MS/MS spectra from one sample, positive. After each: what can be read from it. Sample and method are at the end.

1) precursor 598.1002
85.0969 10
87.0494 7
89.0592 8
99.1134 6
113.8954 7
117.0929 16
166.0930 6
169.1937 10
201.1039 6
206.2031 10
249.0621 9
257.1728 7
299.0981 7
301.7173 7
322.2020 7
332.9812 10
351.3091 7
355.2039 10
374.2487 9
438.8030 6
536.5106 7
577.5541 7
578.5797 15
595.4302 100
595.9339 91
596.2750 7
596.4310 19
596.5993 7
Small ions: 169.1937 C12H25+, 89.0592 C4H9O2+. RT 10.0 min.

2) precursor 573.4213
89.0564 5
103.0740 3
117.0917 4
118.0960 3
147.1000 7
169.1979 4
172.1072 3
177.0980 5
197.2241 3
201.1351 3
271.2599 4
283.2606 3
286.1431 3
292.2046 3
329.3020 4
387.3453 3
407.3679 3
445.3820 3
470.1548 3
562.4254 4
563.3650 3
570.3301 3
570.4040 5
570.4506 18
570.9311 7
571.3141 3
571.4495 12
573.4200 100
Small ions: 172.1072 C7H14N3O2+, 117.0917 C6H13O2+. RT 10.1 min.

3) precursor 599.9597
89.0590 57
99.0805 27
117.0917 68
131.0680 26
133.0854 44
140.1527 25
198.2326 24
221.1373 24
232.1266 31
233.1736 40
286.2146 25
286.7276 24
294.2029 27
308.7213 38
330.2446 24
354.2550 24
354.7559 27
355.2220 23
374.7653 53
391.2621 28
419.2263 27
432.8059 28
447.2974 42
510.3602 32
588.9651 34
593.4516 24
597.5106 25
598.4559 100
Small ions: 117.0917 C6H13O2+, 99.0805 C6H11O+, 89.0590 C4H9O2+. Possible markers: 89.0590 (polyethylene glycol unit). RT 10.1 min.

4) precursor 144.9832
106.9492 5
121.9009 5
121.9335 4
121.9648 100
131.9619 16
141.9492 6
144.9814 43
Best ion formula, uncertain: C5H2N2NaS+. A better scan would help confirm this. Some main peaks are unassigned, so the spectrum may be mixed. RT 10.1 min.

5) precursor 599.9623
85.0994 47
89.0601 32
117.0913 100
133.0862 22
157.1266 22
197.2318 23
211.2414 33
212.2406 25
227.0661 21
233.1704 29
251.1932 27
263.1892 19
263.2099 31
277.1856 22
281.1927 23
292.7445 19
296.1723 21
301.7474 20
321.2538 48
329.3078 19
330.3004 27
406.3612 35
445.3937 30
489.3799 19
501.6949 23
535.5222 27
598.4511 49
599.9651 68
Small ions: 133.0862 C6H13O3+, 117.0913 C6H13O2+, 89.0601 C4H9O2+. Possible markers: 133.0862 (polyethylene glycol unit), 89.0601 (polyethylene glycol unit). RT 10.2 min.

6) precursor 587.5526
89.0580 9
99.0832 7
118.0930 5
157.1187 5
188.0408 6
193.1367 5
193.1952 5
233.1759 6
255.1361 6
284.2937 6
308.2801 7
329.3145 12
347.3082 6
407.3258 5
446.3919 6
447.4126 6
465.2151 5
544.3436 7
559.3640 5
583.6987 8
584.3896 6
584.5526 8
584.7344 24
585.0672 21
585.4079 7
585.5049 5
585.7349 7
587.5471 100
Best ion formula, uncertain: C36H72N2NaO2+. Another ion of the same compound would help confirm this. RT 10.2 min.

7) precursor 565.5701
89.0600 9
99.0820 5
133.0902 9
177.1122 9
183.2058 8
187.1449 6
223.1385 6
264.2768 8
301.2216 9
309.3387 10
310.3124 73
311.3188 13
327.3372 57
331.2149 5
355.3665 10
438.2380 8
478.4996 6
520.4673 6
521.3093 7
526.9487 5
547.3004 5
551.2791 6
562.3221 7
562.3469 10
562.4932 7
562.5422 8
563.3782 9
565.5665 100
Best ion formula, uncertain: C36H73N2O2+. A better scan would help confirm this. RT 10.2 min.

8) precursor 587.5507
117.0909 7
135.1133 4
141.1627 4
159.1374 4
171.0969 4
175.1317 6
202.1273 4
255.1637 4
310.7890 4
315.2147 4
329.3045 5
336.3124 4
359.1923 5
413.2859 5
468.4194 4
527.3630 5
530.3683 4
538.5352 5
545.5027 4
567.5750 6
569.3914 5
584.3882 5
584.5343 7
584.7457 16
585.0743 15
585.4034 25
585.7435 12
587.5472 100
Best ion formula, uncertain: C36H72N2NaO2+. Another ion of the same compound would help confirm this. RT 10.2 min.

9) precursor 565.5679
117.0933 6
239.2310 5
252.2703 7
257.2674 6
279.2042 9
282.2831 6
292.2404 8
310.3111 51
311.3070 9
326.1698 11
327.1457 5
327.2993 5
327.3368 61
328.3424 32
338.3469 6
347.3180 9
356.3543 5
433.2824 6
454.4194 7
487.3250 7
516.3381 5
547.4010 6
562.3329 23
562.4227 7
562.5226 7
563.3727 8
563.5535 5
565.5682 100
Best ion formula, uncertain: C36H73N2O2+. Class: Fatty Acyls. RT 10.2 min.
Candidates for C36H72N2O2 [M+H]+, with the chance of each: N-[4-(hexadecanoylamino)butyl]hexadecanamide, CCCCCCCCCCCCCCCC(=O)NCCCCNC(=O)CCCCCCCCCCCCCCC, p=29%; N-[2-(hexadecanoylamino)ethyl]octadecanamide, CCCCCCCCCCCCCCCCCC(=O)NCCNC(=O)CCCCCCCCCCCCCCC, p=20%; something else, p=51%
Peak formulas, by exact mass: 292.2404 C19H32O2+•; 310.3111 C20H40NO+; 311.3070 C19H39N2O+; 327.2993 C19H39N2O2+; 327.3368 C20H43N2O+; 565.5682 C36H73N2O2+ precursor

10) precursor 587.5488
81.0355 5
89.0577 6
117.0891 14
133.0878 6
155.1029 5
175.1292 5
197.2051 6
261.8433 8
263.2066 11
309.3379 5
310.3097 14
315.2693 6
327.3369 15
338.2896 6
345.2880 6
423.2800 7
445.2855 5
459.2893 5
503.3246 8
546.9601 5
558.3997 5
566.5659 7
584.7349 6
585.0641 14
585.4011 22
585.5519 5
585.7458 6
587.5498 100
Best ion formula, uncertain: C36H72N2NaO2+. Another ion of the same compound would help confirm this. RT 10.2 min.

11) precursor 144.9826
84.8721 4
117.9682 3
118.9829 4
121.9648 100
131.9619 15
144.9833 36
Ion formula C5H2N2NaS+; adduct and structure open. Some main peaks are unassigned, so the spectrum may be mixed. RT 10.3 min.

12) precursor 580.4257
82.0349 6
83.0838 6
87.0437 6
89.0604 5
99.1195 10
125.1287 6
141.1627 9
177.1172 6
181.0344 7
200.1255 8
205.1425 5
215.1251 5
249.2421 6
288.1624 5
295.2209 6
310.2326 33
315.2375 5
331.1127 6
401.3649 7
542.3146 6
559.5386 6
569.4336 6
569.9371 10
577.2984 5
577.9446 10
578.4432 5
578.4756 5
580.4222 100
Small ions: 141.1627 C10H21+, 89.0604 C4H9O2+, 87.0437 C4H7O2+. Possible markers: 89.0604 (polyethylene glycol unit). RT 10.3 min.

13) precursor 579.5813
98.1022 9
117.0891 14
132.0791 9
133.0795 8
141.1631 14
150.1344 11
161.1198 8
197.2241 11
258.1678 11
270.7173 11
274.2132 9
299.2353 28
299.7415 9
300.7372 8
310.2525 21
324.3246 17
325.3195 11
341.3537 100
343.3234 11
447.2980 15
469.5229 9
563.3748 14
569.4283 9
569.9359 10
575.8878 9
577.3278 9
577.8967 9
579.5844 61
Small ions: 141.1631 C10H21+. Ranked ion formulas (unconfirmed): C37H75N2O2+ (score 0.19, explains 40%). RT 10.4 min.

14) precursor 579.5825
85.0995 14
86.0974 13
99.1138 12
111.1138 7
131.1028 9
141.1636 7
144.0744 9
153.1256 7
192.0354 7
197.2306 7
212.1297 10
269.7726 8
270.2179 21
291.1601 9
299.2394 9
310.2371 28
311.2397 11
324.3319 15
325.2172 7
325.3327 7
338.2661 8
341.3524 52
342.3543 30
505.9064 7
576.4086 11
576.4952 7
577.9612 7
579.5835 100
Small ions: 141.1636 C10H21+. RT 10.4 min.

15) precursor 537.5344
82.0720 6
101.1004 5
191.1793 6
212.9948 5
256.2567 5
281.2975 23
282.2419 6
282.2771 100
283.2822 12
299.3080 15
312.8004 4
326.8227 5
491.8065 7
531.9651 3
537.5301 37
[M+H]+ of C34H68N2O2; a weak lead is N-[2-(hexadecanoylamino)ethyl]hexadecanamide, CCCCCCCCCCCCCCCC(=O)NCCNC(=O)CCCCCCCCCCCCCCC or something close to it. Class: Fatty Acyls. A better scan would help confirm this. RT 10.4 min.
Candidates for C34H68N2O2 [M+H]+, with the chance of each: N-[2-(hexadecanoylamino)ethyl]hexadecanamide, CCCCCCCCCCCCCCCC(=O)NCCNC(=O)CCCCCCCCCCCCCCC, p=53%; something else, p=47%
Peak formulas, by exact mass: 191.1793 C14H23+; 282.2419 C17H32NO2+; 282.2771 C18H36NO+; 537.5301 C34H69N2O2+ precursor

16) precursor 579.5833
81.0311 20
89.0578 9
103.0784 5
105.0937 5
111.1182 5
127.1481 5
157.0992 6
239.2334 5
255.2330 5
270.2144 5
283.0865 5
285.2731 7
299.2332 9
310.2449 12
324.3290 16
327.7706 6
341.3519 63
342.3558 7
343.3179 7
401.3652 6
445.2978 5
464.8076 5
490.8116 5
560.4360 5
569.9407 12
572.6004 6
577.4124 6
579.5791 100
Best ion formula, uncertain: C37H75N2O2+. RT 10.4 min.

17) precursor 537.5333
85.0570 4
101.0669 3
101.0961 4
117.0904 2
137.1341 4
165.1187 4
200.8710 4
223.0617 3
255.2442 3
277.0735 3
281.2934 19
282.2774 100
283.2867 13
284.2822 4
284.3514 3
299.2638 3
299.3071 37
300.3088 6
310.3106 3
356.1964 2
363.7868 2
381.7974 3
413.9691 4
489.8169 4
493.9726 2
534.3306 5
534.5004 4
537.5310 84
[M+H]+ of C34H68N2O2; a weak lead is N-[2-(hexadecanoylamino)ethyl]hexadecanamide, CCCCCCCCCCCCCCCC(=O)NCCNC(=O)CCCCCCCCCCCCCCC or something close to it. Class: Fatty Acyls. RT 10.4 min.
Candidates for C34H68N2O2 [M+H]+, with the chance of each: N-[2-(hexadecanoylamino)ethyl]hexadecanamide, CCCCCCCCCCCCCCCC(=O)NCCNC(=O)CCCCCCCCCCCCCCC, p=61%; something else, p=39%
Peak formulas, by exact mass: 281.2934 C18H37N2+; 282.2774 C18H36NO+; 537.5310 C34H69N2O2+ precursor

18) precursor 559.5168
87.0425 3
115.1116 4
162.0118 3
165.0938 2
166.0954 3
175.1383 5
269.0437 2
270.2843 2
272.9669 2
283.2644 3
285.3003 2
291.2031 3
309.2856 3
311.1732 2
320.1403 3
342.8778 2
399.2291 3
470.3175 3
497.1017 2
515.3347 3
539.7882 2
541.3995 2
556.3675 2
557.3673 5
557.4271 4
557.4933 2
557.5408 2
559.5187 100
Best ion formula, uncertain: C34H68N2NaO2+. Another ion of the same compound would help confirm this. RT 10.4 min.

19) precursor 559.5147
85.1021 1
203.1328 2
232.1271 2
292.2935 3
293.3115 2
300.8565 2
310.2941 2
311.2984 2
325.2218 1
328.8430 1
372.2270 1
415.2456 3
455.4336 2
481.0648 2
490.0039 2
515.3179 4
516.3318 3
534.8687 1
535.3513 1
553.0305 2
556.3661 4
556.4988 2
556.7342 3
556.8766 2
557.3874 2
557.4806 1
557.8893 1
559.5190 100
Best ion formula, uncertain: C34H68N2NaO2+. Another ion of the same compound would help confirm this. RT 10.4 min.

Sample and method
Organism or sample type: Homo sapiens
Instrument: maXis
Study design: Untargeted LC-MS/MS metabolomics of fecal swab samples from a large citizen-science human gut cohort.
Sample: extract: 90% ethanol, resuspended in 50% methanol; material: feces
Project: AmericanGut3K dataset
